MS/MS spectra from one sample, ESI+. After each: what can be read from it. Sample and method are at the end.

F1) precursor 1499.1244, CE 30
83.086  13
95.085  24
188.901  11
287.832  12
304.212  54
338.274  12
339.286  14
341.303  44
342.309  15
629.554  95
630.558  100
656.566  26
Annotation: By mass alone: 95.085 C7H11+, 83.086 C6H11+. Eluted at 6.1 min.

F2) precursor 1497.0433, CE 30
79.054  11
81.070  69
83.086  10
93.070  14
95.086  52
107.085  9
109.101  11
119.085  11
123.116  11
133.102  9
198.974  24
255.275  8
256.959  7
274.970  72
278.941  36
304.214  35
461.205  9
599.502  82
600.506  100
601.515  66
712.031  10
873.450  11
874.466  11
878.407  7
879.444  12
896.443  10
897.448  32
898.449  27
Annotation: By mass alone: 133.102 C10H13+, 123.116 C9H15+, 119.085 C9H11+, 109.101 C8H13+, 107.085 C8H11+, 95.086 C7H11+, 93.070 C7H9+, 83.086 C6H11+, 81.070 C6H9+, 79.054 C6H7+. Eluted at 8.9 min.

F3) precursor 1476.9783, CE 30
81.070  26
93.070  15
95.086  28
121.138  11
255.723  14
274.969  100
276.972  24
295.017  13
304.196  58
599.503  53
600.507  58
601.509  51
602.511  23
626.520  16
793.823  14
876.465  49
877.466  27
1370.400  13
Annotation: By mass alone: 95.086 C7H11+, 93.070 C7H9+, 81.070 C6H9+. Eluted at 8.9 min.

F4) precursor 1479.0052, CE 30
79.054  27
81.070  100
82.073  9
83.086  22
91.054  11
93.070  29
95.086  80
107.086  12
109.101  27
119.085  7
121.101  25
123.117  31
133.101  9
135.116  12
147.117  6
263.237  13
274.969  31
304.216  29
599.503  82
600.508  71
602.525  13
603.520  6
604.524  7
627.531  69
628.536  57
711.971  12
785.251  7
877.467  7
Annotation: By mass alone: 147.117 C11H15+, 135.116 C10H15+, 133.101 C10H13+, 123.117 C9H15+, 121.101 C9H13+, 119.085 C9H11+, 109.101 C8H13+, 107.086 C8H11+, 95.086 C7H11+, 93.070 C7H9+, 91.054 C7H7+, 83.086 C6H11+, 81.070 C6H9+, 79.054 C6H7+. Eluted at 9.2 min.

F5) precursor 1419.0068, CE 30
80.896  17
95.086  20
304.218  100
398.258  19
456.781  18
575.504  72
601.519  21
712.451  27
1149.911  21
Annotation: Best ion formula, uncertain: C77H146NO17P2+. Estimated probability 0.69. Eluted at 9.5 min.
Annotated peaks: 95.086 C7H11+; 398.258 C18H42NO4P2+

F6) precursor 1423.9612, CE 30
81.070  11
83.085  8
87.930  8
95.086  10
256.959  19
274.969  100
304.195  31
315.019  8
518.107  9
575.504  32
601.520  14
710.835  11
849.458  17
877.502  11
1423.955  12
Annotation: By mass alone: 95.086 C7H11+, 83.085 C6H11+, 81.070 C6H9+. Eluted at 9.5 min.

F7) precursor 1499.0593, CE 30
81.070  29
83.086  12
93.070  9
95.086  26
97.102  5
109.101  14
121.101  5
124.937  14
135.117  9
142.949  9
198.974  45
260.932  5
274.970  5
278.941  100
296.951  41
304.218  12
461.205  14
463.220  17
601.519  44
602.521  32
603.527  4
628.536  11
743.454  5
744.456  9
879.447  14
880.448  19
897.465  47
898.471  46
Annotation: Best ion formula, uncertain: C83H152NO17P2+. What was isolated is the M+2 isotope of that ion. Estimated probability 0.73. The spectrum may be mixed. Eluted at 9.6 min.

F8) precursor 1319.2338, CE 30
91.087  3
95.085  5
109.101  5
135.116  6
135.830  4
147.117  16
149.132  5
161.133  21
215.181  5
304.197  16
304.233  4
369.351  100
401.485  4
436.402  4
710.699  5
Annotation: By mass alone: 161.133 C12H17+, 149.132 C11H17+, 147.117 C11H15+, 135.116 C10H15+, 95.085 C7H11+. Eluted at 10.7 min.

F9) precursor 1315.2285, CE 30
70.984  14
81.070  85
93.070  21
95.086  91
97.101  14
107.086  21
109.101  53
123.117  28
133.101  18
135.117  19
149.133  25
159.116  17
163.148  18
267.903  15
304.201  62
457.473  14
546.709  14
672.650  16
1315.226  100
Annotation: By mass alone: 163.148 C12H19+, 159.116 C12H15+, 149.133 C11H17+, 135.117 C10H15+, 133.101 C10H13+, 123.117 C9H15+, 109.101 C8H13+, 107.086 C8H11+, 97.101 C7H13+, 95.086 C7H11+, 93.070 C7H9+, 81.070 C6H9+. Eluted at 12.2 min.

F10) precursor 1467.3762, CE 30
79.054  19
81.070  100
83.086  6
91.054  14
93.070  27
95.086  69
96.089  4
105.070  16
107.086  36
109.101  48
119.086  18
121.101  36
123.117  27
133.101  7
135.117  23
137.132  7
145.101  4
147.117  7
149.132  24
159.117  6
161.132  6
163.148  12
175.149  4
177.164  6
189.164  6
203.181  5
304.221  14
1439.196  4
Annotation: By mass alone: 163.148 C12H19+, 161.132 C12H17+, 159.117 C12H15+, 149.132 C11H17+, 147.117 C11H15+, 137.132 C10H17+, 135.117 C10H15+, 133.101 C10H13+, 123.117 C9H15+, 121.101 C9H13+, 119.086 C9H11+, 109.101 C8H13+, 107.086 C8H11+, 105.070 C8H9+, 95.086 C7H11+, 93.070 C7H9+, 91.054 C7H7+, 83.086 C6H11+, 81.070 C6H9+, 79.054 C6H7+. Eluted at 12.3 min.

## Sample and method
Source: Homo sapiens
Mass spectrometer: Thermo Q Exactive HF hybrid Orbitrap
Treatment: fatty acid supplementation
Method: reversed phase C18, positive mode
Genotype: HADHA mutant
Mass range: highmz
Material: iPSC-derived cardiomyocytes
Time: 12 days
Study: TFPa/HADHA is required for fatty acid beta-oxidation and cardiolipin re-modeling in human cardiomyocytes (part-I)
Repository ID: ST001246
